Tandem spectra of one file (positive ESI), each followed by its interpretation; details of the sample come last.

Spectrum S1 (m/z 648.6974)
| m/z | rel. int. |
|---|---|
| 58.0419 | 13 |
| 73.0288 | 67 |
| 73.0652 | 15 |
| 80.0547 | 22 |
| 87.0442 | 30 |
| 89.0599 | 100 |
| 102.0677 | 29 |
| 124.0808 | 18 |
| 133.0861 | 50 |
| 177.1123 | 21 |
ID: Fragments with one fitting formula: 133.0861 C6H13O3+, 89.0599 C4H9O2+, 87.0442 C4H7O2+, 73.0652 C4H9O+, 73.0288 C3H5O2+. Eluted at 4.0 min.

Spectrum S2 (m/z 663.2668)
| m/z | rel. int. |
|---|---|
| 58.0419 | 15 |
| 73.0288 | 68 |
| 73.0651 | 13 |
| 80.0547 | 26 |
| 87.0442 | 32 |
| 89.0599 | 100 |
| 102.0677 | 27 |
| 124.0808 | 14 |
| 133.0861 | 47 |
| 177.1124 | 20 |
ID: Fragments with one fitting formula: 133.0861 C6H13O3+, 89.0599 C4H9O2+, 87.0442 C4H7O2+, 73.0651 C4H9O+, 73.0288 C3H5O2+. Eluted at 3.9 min.

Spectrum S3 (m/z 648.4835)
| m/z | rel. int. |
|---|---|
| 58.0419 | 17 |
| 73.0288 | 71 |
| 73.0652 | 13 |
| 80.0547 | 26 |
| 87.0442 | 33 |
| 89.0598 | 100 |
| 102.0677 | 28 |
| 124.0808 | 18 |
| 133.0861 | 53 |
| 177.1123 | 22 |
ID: Fragments with one fitting formula: 133.0861 C6H13O3+, 89.0598 C4H9O2+, 87.0442 C4H7O2+, 73.0652 C4H9O+, 73.0288 C3H5O2+. Eluted at 3.9 min.

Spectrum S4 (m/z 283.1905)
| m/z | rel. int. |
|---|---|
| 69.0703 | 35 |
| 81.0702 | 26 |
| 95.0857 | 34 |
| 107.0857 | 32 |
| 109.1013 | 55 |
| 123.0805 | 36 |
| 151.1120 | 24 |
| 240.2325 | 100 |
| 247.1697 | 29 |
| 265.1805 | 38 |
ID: Likely formula C16H26O4 ([M+H]+, ion C16H27O4+). Confidence 0.71. Eluted at 4.2 min.
Assigned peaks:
  m/z 265.1805 C16H25O3+ (H2O lost)
  m/z 247.1697 C16H23O2+ (2 H2O lost)
  m/z 151.1120 C10H15O+
  m/z 109.1013 C8H13+
  m/z 107.0857 C8H11+
  m/z 95.0857 C7H11+
  m/z 81.0702 C6H9+
  m/z 69.0703 C5H9+

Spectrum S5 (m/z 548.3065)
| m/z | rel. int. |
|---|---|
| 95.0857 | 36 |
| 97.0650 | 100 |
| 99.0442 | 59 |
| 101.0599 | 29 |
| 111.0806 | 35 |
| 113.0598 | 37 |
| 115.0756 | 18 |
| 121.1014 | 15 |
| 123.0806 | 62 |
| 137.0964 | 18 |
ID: Candidate ion formulas, none certain: C26H46NO11+, score 0.78. If C26H46NO11+: main product ions: 137.0964 C9H13O+, 121.1014 C9H13+, 115.0756 C6H11O2+, 113.0598 C6H9O2+, 111.0806 C7H11O+, 101.0599 C5H9O2+, 99.0442 C5H7O2+, 97.0650 C6H9O+, 95.0857 C7H11+. Eluted at 4.3 min.

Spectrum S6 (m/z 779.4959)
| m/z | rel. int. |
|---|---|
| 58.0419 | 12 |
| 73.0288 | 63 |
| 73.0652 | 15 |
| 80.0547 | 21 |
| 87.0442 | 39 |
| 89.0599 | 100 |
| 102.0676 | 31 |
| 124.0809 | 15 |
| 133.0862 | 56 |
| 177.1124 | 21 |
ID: Fragments with one fitting formula: 133.0862 C6H13O3+, 89.0599 C4H9O2+, 87.0442 C4H7O2+, 73.0652 C4H9O+, 73.0288 C3H5O2+. Eluted at 3.8 min.

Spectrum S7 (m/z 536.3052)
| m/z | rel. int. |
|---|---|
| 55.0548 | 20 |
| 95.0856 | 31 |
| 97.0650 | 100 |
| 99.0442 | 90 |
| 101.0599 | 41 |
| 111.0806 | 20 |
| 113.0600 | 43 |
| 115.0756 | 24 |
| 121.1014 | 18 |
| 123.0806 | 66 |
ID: Candidate ion formulas, none certain: C29H46NO6S+, score 0.73; C25H46NO11+, score 0.16. If C29H46NO6S+: main product ions: 121.1014 C9H13+, 115.0756 C6H11O2+, 113.0600 C6H9O2+, 111.0806 C7H11O+, 101.0599 C5H9O2+, 99.0442 C5H7O2+, 97.0650 C6H9O+, 95.0856 C7H11+, 55.0548 C4H7+. Eluted at 4.5 min.

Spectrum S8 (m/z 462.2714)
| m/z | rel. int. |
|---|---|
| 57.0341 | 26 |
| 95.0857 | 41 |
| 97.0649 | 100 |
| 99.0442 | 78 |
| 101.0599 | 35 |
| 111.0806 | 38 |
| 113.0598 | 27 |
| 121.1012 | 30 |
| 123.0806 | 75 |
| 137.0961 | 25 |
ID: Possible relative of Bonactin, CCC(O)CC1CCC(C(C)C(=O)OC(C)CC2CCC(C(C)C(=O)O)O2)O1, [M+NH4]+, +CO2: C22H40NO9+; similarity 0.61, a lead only. Candidate ion formulas, none certain: C22H40NO9+, score 0.33. Fragments with one fitting formula: 137.0961 C9H13O+, 121.1012 C9H13+, 113.0598 C6H9O2+, 111.0806 C7H11O+, 101.0599 C5H9O2+, 99.0442 C5H7O2+, 97.0649 C6H9O+, 95.0857 C7H11+, 57.0341 C3H5O+. Eluted at 4.4 min.

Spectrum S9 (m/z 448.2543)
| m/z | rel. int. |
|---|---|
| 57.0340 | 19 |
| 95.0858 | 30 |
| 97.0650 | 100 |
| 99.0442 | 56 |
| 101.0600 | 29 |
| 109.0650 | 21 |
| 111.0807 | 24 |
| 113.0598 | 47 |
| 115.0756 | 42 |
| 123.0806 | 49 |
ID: Candidate ion formulas, none certain: C21H38NO9+, score 0.82. If C21H38NO9+: peaks explained: 115.0756 C6H11O2+, 113.0598 C6H9O2+, 111.0807 C7H11O+, 109.0650 C7H9O+, 101.0600 C5H9O2+, 99.0442 C5H7O2+, 97.0650 C6H9O+, 95.0858 C7H11+, 57.0340 C3H5O+. Eluted at 4.1 min.

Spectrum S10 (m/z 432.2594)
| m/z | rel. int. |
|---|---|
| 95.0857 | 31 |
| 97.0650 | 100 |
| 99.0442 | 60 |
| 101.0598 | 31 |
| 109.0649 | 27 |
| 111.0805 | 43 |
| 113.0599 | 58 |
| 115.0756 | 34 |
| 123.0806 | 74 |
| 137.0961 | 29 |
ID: Likely formula C21H34O8 ([M+NH4]+, ion C21H38NO8+). Confidence 0.80. Eluted at 4.1 min.
Assigned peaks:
  m/z 137.0961 C9H13O+
  m/z 115.0756 C6H11O2+
  m/z 113.0599 C6H9O2+
  m/z 111.0805 C7H11O+
  m/z 109.0649 C7H9O+
  m/z 101.0598 C5H9O2+
  m/z 99.0442 C5H7O2+
  m/z 97.0650 C6H9O+
  m/z 95.0857 C7H11+

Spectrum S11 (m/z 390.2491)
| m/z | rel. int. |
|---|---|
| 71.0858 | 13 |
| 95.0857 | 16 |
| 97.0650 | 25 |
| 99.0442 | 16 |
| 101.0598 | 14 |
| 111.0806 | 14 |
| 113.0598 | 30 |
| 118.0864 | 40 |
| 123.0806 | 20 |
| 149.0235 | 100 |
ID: Ion formula probably C19H36NO7+. The call may need more than this one scan. Confidence 0.59. Eluted at 4.1 min.
Assigned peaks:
  m/z 149.0235 C8H5O3+
  m/z 118.0864 C5H12NO2+
  m/z 113.0598 C6H9O2+
  m/z 111.0806 C7H11O+
  m/z 101.0598 C5H9O2+
  m/z 99.0442 C5H7O2+
  m/z 97.0650 C6H9O+
  m/z 95.0857 C7H11+
  m/z 71.0858 C5H11+

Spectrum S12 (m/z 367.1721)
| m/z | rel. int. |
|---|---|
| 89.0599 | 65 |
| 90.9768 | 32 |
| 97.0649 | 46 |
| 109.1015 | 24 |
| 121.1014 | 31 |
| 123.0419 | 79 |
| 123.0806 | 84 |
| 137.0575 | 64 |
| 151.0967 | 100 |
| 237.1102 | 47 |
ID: Likely formula C17H28O7 ([M+Na]+, ion C17H28NaO7+). Confidence 0.74. Eluted at 4.4 min.
Assigned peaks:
  m/z 237.1102 C11H18NaO4+
  m/z 151.0967 C6H15O4+
  m/z 137.0575 C6H10NaO2+
  m/z 123.0419 C5H8NaO2+
  m/z 121.1014 C9H13+
  m/z 109.1015 C8H13+
  m/z 97.0649 C6H9O+
  m/z 89.0599 C4H9O2+

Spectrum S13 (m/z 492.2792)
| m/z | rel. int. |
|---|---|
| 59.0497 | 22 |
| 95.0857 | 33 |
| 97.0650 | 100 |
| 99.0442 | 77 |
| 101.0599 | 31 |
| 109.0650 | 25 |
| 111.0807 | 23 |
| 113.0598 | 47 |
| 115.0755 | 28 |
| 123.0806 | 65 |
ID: Candidate ion formulas, none certain: C27H42NO5S+, score 0.43. Fragments with one fitting formula: 115.0755 C6H11O2+, 113.0598 C6H9O2+, 111.0807 C7H11O+, 109.0650 C7H9O+, 101.0599 C5H9O2+, 99.0442 C5H7O2+, 97.0650 C6H9O+, 95.0857 C7H11+, 59.0497 C3H7O+. Eluted at 4.0 min.

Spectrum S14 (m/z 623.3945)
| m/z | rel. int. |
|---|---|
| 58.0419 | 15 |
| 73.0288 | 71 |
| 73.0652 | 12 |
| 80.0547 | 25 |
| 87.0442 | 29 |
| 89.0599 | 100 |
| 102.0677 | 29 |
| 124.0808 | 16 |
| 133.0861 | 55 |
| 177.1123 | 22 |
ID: Fragments with one fitting formula: 133.0861 C6H13O3+, 89.0599 C4H9O2+, 87.0442 C4H7O2+, 73.0652 C4H9O+, 73.0288 C3H5O2+. Eluted at 3.8 min.

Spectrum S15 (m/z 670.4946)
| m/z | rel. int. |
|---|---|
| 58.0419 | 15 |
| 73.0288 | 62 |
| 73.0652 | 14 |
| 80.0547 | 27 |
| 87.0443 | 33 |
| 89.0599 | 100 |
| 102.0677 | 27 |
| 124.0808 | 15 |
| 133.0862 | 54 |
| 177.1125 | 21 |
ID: Candidate ion formulas, none certain: C34H74NO7P2+, score 0.09. Fragments with one fitting formula: 133.0862 C6H13O3+, 89.0599 C4H9O2+, 87.0443 C4H7O2+, 73.0652 C4H9O+, 73.0288 C3H5O2+. Eluted at 4.1 min.

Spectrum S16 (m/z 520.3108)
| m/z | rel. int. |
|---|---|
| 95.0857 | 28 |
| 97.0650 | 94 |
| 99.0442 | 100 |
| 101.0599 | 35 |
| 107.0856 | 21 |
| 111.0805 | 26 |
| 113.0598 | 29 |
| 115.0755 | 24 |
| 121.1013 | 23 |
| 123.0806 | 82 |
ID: Candidate ion formulas, none certain: C25H46NO10+, score 0.23. Fragments with one fitting formula: 121.1013 C9H13+, 115.0755 C6H11O2+, 113.0598 C6H9O2+, 111.0805 C7H11O+, 107.0856 C8H11+, 101.0599 C5H9O2+, 99.0442 C5H7O2+, 97.0650 C6H9O+, 95.0857 C7H11+. Eluted at 4.3 min.

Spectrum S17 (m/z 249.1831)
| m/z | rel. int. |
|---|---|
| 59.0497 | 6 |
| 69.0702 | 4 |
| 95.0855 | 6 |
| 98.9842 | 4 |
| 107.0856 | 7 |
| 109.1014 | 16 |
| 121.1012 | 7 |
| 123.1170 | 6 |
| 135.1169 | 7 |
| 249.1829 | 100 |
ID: Fragments with one fitting formula: 135.1169 C10H15+, 123.1170 C9H15+, 121.1012 C9H13+, 109.1014 C8H13+, 107.0856 C8H11+, 95.0855 C7H11+, 69.0702 C5H9+, 59.0497 C3H7O+. Eluted at 4.5 min.

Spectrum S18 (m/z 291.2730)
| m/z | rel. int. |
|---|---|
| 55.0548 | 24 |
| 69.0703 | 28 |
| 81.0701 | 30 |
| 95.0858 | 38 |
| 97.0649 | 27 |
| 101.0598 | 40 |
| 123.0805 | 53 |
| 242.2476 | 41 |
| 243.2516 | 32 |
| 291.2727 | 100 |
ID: Fragments with one fitting formula: 81.0701 C6H9+, 69.0703 C5H9+, 55.0548 C4H7+. Eluted at 4.2 min.

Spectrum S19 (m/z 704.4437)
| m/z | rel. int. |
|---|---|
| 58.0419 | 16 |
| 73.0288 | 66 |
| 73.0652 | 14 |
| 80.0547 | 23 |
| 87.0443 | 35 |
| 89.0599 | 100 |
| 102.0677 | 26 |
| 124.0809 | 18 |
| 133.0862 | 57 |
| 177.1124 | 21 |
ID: Fragments with one fitting formula: 133.0862 C6H13O3+, 89.0599 C4H9O2+, 87.0443 C4H7O2+, 73.0652 C4H9O+, 73.0288 C3H5O2+. Eluted at 3.9 min.

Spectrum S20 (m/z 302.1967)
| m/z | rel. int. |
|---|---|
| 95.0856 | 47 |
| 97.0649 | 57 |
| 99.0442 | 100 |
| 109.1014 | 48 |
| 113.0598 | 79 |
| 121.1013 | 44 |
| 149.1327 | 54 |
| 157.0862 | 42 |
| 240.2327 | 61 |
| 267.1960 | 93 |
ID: Likely formula C15H24O5 ([M+NH4]+, ion C15H28NO5+). Confidence 0.76. Eluted at 4.2 min.
Assigned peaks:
  m/z 157.0862 C8H13O3+
  m/z 149.1327 C11H17+
  m/z 121.1013 C9H13+
  m/z 113.0598 C6H9O2+
  m/z 109.1014 C8H13+
  m/z 99.0442 C5H7O2+
  m/z 97.0649 C6H9O+
  m/z 95.0856 C7H11+

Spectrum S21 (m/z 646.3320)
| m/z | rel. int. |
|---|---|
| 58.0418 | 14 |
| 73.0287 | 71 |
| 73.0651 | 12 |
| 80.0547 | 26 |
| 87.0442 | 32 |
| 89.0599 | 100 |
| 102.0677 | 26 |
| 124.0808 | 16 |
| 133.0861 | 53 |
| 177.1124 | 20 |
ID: Fragments with one fitting formula: 133.0861 C6H13O3+, 89.0599 C4H9O2+, 87.0442 C4H7O2+, 73.0651 C4H9O+, 73.0287 C3H5O2+. Eluted at 3.8 min.

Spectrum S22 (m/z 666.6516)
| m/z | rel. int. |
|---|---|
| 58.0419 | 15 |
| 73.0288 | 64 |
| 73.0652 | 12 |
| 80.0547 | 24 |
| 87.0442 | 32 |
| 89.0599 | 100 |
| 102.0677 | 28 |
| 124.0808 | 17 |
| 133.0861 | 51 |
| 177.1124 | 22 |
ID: Fragments with one fitting formula: 133.0861 C6H13O3+, 89.0599 C4H9O2+, 87.0442 C4H7O2+, 73.0652 C4H9O+, 73.0288 C3H5O2+. Eluted at 3.9 min.

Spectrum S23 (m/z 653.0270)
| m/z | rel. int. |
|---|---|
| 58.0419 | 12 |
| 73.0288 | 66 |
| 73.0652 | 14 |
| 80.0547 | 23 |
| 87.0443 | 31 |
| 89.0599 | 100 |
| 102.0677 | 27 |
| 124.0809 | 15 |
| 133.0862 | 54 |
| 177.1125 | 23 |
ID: Fragments with one fitting formula: 133.0862 C6H13O3+, 89.0599 C4H9O2+, 87.0443 C4H7O2+, 73.0652 C4H9O+, 73.0288 C3H5O2+. Eluted at 4.1 min.

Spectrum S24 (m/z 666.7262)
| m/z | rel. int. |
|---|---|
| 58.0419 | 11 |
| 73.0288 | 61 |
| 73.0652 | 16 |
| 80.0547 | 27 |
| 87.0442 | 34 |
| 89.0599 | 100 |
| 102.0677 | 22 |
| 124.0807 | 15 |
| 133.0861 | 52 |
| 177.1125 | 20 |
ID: Fragments with one fitting formula: 133.0861 C6H13O3+, 89.0599 C4H9O2+, 87.0442 C4H7O2+, 73.0652 C4H9O+, 73.0288 C3H5O2+. Eluted at 4.2 min.

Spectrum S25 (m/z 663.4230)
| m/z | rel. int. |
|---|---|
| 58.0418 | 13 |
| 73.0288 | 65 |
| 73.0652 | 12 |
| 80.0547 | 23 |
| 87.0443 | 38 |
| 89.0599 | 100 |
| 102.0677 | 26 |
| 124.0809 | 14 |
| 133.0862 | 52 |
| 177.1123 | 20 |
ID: Fragments with one fitting formula: 133.0862 C6H13O3+, 89.0599 C4H9O2+, 87.0443 C4H7O2+, 73.0652 C4H9O+, 73.0288 C3H5O2+. Eluted at 4.1 min.

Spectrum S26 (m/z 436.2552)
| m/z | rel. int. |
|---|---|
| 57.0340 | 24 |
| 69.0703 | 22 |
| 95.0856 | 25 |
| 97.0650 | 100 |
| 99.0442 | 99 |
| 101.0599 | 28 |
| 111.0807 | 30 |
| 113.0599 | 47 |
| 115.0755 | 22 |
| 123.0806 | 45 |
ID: Likely formula C20H34O9 ([M+NH4]+, ion C20H38NO9+). Confidence 0.83. Eluted at 4.1 min.
Assigned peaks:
  m/z 115.0755 C6H11O2+
  m/z 113.0599 C6H9O2+
  m/z 111.0807 C7H11O+
  m/z 101.0599 C5H9O2+
  m/z 99.0442 C5H7O2+
  m/z 97.0650 C6H9O+
  m/z 95.0856 C7H11+
  m/z 69.0703 C5H9+
  m/z 57.0340 C3H5O+

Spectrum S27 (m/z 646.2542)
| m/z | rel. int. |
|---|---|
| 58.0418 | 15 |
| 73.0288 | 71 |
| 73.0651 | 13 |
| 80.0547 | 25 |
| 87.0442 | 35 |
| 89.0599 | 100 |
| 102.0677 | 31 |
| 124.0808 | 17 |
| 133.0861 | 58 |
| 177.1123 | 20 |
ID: Fragments with one fitting formula: 133.0861 C6H13O3+, 89.0599 C4H9O2+, 87.0442 C4H7O2+, 73.0651 C4H9O+, 73.0288 C3H5O2+. Eluted at 4.0 min.

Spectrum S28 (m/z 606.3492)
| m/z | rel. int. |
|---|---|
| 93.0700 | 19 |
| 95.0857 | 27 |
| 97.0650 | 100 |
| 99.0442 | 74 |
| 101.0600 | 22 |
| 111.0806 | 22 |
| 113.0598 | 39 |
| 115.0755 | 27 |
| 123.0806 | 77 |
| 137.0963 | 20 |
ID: Ion formula probably C29H52NO12+. Confidence 0.50. Eluted at 4.3 min.
Assigned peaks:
  m/z 137.0963 C9H13O+
  m/z 115.0755 C6H11O2+
  m/z 113.0598 C6H9O2+
  m/z 111.0806 C7H11O+
  m/z 101.0600 C5H9O2+
  m/z 99.0442 C5H7O2+
  m/z 97.0650 C6H9O+
  m/z 95.0857 C7H11+
  m/z 93.0700 C7H9+

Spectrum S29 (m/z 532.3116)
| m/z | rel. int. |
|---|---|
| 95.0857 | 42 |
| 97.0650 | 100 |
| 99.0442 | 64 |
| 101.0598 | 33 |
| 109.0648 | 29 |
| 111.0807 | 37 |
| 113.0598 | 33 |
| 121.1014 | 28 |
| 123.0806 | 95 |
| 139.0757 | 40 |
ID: Candidate ion formulas, none certain: C26H46NO10+, score 0.78. If C26H46NO10+: peaks explained: 139.0757 C8H11O2+, 121.1014 C9H13+, 113.0598 C6H9O2+, 111.0807 C7H11O+, 109.0648 C7H9O+, 101.0598 C5H9O2+, 99.0442 C5H7O2+, 97.0650 C6H9O+, 95.0857 C7H11+. Eluted at 4.0 min.

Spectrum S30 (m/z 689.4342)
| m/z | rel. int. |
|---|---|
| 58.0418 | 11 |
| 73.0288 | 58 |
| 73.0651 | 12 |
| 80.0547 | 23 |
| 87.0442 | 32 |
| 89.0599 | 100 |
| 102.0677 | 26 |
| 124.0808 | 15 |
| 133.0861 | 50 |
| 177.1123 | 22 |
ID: Ion formula probably C32H65O15+. The call may need more than this one scan. Confidence 0.60. Eluted at 3.9 min.
Possible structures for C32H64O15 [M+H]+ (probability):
  24% C=CCOCCOCCOCCOCCOCCOCCOCCOCCOCCOCCOCCOCCOCCOCCOC
  76% something else
Assigned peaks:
  m/z 177.1123 C8H17O4+
  m/z 133.0861 C6H13O3+
  m/z 89.0599 C4H9O2+
  m/z 87.0442 C4H7O2+
  m/z 73.0651 C4H9O+
  m/z 73.0288 C3H5O2+

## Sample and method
Instrument: Q Exactive
Study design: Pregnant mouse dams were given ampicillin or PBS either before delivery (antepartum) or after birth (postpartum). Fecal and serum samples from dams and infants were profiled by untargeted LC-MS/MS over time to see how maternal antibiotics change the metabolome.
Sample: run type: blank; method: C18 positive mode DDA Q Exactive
Title: Maternal Infant Mouse Antibiotics
Accession: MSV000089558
